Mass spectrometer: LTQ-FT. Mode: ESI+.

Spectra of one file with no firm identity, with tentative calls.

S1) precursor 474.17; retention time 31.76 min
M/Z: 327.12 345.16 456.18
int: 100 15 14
[M+H]+ of C20H23N7O7; best candidate, uncertain: Folinic acid, Nc1nc(=O)c2c([nH]1)NCC(CNc1ccc(C(=O)NC(CCC(=O)O)C(=O)O)cc1)N2C=O. (p = 0.63).
Chance of each structure for C20H23N7O7 [M+H]+: Folinic acid, Nc1nc(=O)c2c([nH]1)NCC(CNc1ccc(C(=O)NC(CCC(=O)O)C(=O)O)cc1)N2C=O (0.63); none of these (0.37)

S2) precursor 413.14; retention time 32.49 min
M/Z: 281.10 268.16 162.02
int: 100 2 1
[M+H]+ of C15H20N6O8, probably N6-Threonylcarbamoyladenosine, CC(O)C(NC(=O)Nc1ncnc2c1ncn2C1OC(CO)C(O)C1O)C(=O)O. (p = 0.83).
Chance of each structure for C15H20N6O8 [M+H]+: N6-Threonylcarbamoyladenosine, CC(O)C(NC(=O)Nc1ncnc2c1ncn2C1OC(CO)C(O)C1O)C(=O)O (0.83); none of these (0.17)

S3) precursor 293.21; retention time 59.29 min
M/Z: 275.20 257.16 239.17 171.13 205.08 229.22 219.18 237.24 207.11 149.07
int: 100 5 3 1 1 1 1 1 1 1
Ion formula probably C18H29O3+. (p = 0.73)

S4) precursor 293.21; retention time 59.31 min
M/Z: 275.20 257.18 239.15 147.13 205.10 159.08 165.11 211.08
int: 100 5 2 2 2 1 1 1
Ion formula probably C18H29O3+. (p = 0.51).
Chance of each structure for C18H28O3 [M+H]+: 2-decyl-6-methoxybenzoic acid, CCCCCCCCCCc1cccc(OC)c1C(=O)O (0.14); none of these (0.86)

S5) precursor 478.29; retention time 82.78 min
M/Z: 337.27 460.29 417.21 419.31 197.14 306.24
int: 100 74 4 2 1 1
Ion formula probably C23H45NO7P+.

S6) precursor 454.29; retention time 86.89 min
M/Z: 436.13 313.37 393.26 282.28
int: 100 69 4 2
Ion formula probably C21H45NO7P+.

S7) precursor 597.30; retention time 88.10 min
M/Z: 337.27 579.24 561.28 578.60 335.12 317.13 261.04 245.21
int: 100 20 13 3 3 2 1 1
Probably LPI 18:2, C27H49O12P, as [M+H]+. (p = 0.74)
